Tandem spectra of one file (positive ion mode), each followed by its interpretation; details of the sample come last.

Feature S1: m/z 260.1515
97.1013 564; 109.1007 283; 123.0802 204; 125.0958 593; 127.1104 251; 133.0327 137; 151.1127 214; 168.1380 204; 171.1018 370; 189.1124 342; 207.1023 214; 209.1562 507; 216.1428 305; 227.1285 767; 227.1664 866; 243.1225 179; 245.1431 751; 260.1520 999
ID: Composition C13H18N5O+; not identified further. This scan alone may not settle the call. Eluted at 2.9 min.

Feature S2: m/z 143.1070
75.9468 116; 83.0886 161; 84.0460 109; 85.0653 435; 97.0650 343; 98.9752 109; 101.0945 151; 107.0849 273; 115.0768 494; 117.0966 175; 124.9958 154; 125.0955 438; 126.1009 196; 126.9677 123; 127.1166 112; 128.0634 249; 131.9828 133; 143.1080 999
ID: Composition C8H15O2+; not identified further. Possibly formed in the source. Eluted at 3.0 min.

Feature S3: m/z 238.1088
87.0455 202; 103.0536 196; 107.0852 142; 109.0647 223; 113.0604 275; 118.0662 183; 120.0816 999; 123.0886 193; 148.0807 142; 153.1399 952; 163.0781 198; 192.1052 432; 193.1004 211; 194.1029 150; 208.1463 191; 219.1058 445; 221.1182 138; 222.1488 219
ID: C12H16NO4+; most likely C12H15NO4 as [M+H]+. No structure assigned. Eluted at 2.9 min.

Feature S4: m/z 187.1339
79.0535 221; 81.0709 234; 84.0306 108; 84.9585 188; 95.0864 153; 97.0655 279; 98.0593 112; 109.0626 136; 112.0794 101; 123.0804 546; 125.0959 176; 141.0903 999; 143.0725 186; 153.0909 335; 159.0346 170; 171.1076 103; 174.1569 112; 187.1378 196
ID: C10H19O3+; most likely C10H18O3 as [M+H]+. No structure assigned. Eluted at 2.9 min.

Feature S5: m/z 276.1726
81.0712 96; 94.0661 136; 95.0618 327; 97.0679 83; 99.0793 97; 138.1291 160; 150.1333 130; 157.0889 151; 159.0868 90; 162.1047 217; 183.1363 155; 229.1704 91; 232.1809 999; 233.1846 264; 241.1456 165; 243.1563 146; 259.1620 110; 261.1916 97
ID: Composition C15H22N3O2+; not identified further. This scan alone may not settle the call. Eluted at 3.0 min.
Possible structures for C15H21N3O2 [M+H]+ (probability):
CCCCCc1cccn1C(Cc1cnc[nH]1)C(=O)O (in silico) 0.10
other 0.90
Fragment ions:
81.0712 = C6H9+ (C9H13N3O2 lost)
94.0661 = C6H8N+ (C9H14N2O2 lost)
138.1291 = C9H16N+ (C6H6N2O2 lost)
157.0889 = C11H11N+•
162.1047 = C11H14O+•
232.1809 = C14H22N3+ (CO2 lost)

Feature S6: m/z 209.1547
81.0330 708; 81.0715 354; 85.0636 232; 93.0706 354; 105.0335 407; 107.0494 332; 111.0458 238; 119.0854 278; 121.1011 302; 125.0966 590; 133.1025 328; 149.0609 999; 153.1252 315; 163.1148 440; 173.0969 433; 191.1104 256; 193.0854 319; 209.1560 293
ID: Composition C13H21O2+; not identified further. Eluted at 3.0 min.

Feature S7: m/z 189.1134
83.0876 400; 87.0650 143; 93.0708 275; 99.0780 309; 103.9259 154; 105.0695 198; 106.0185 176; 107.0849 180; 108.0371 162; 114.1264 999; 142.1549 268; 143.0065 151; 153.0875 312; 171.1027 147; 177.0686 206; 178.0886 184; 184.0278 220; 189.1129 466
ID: Best ion formula, uncertain: C9H17O4+. Some main peaks are unassigned, so the spectrum may be mixed. Eluted at 3.0 min.

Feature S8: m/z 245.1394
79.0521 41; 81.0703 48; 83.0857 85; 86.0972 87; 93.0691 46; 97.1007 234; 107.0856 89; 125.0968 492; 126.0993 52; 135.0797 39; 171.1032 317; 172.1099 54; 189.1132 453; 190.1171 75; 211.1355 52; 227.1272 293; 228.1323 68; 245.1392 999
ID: Neutral losses: C6H10O5 to 83.0857. Small ions: 125.0968 C8H13O+, 107.0856 C8H11+, 97.1007 C7H13+, 86.0972 C5H12N+, 83.0857 C6H11+, 81.0703 C6H9+. No confident formula. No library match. Eluted at 2.9 min.

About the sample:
Species: Homo sapiens
MS platform: maXis
Run details: extract: ethanol extraction; clinical group: rotavirus vaccine responder; recent antibiotic use: Never; material: stool
Data set: CMI - UVA Fecal Metabolomics 10.11.2018
MassIVE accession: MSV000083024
